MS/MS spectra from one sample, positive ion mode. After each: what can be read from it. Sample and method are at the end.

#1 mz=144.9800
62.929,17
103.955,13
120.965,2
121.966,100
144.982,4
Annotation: Reads as inorganic or metal-containing ion. This scan alone may not settle the call. Confidence 0.77. Retention time: 483 s.

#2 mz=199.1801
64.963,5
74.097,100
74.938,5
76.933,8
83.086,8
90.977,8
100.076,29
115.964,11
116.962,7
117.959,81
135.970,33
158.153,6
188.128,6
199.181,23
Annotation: Ion C11H23N2O+, likely [M+H]+ of C11H22N2O; structure open. Confidence 0.77. Retention time: 485 s.
Chance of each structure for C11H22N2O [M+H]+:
0.49 3-cyclohexyl-1,1-diethylurea, CCN(CC)C(=O)NC1CCCCC1
0.51 none of these
Fragment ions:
74.097: C4H12N+
83.086: C6H11+
100.076: C5H10NO+ (loss of C6H13N)
158.153: C9H20NO+ (loss of C2H3N)
199.181: C11H23N2O+ precursor

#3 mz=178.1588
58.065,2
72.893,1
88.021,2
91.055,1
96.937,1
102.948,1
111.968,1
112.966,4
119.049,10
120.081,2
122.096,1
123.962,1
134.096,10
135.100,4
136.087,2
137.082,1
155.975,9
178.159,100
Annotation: Ion C12H20N+, likely [M+H]+ of C12H19N; structure open. Retention time: 487 s.

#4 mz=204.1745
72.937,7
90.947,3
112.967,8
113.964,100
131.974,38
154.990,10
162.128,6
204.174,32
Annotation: Ion formula probably C14H22N+. This spectrum alone may not be enough to confirm it. Some main peaks are unassigned, so the spectrum may be mixed. Retention time: 491 s.

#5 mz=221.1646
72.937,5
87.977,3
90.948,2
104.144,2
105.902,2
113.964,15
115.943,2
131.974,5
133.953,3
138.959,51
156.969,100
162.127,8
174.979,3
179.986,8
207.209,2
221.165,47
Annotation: Reads as inorganic or metal-containing ion. Confidence 0.80. Retention time: 492 s.

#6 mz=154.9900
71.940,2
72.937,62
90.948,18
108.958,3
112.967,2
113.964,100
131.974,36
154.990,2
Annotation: Reads as inorganic or metal-containing ion. Confidence 0.80. Retention time: 494 s.

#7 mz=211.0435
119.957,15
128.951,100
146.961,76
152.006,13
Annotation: Reads as inorganic or metal-containing ion. Confidence 0.80. Retention time: 495 s.

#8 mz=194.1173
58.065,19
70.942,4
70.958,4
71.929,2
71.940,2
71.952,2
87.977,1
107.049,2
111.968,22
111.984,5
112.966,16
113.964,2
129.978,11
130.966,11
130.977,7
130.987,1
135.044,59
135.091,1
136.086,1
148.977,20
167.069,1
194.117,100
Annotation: Ion C11H16NO2+, likely [M]+ of C11H16NO2; structure open. Retention time: 496 s.

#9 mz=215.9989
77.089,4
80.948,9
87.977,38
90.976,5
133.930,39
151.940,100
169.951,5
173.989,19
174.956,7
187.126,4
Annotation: Reads as inorganic or metal-containing ion. Confidence 0.80. Retention time: 499 s.

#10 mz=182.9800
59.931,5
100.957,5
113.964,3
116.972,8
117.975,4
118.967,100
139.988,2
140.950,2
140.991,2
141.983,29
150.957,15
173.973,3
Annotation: Reads as inorganic or metal-containing ion. Confidence 0.80. Retention time: 502 s.

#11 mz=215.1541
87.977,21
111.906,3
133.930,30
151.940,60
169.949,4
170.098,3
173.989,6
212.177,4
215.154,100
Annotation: Reads as inorganic or metal-containing ion. Confidence 0.80. Retention time: 504 s.

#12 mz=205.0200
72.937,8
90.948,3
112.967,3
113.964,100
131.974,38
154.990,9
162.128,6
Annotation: Reads as inorganic or metal-containing ion. Confidence 0.80. Retention time: 506 s.

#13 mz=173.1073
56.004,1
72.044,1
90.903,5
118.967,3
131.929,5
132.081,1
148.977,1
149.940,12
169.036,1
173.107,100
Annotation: Reads as inorganic or metal-containing ion. Confidence 0.80. Retention time: 508 s.

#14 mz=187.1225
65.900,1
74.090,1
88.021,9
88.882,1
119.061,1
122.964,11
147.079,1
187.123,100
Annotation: Losses from the precursor: C5H8 to 119.061. Low-mass fragments fit 119.061 C7H7N2+. Retention time: 508 s.

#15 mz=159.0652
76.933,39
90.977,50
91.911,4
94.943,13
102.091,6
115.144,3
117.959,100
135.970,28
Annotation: Reads as inorganic or metal-containing ion. Confidence 0.80. Retention time: 509 s.

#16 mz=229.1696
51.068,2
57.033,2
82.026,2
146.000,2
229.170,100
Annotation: Ion formula probably C15H21N2+. This scan alone may not settle the call. Retention time: 510 s.

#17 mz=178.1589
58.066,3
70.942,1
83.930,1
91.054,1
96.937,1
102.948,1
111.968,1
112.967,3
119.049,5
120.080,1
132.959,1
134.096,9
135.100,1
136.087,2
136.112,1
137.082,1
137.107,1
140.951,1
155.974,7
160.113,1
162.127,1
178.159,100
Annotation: Ion formula probably C12H20N+. Retention time: 512 s.

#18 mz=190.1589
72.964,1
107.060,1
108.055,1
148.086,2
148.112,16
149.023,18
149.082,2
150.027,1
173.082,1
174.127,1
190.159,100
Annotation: The ion is C13H20N+. Retention time: 512 s.

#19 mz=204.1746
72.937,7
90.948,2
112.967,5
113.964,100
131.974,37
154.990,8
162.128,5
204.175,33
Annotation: Ion formula probably C14H22N+. This spectrum alone may not be enough to confirm it. Some main peaks are unassigned, so the spectrum may be mixed. Retention time: 512 s.

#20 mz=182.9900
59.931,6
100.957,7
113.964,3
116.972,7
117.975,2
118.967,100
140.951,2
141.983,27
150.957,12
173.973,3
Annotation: Reads as inorganic or metal-containing ion. Confidence 0.80. Retention time: 513 s.

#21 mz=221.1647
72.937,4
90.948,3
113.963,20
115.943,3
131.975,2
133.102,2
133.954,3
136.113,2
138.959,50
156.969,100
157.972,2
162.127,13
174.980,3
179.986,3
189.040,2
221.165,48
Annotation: Reads as inorganic or metal-containing ion. Confidence 0.80. Retention time: 513 s.

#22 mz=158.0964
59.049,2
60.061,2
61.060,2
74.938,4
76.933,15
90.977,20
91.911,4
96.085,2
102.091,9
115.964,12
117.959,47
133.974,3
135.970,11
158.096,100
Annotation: Reads as inorganic or metal-containing ion. Confidence 0.80. Retention time: 514 s.

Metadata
Organism or sample type: Rattus norvegicus
MS platform: Q Exactive
Run details: material: cecum; method: C18 reverse phase, positive mode, Q Exactive; setting: site NY; extract: 50% MeOH
Title: CMI - SEED - Cecum Metabolomics
Tags: rat, cecum, SEED, CMI
Accession: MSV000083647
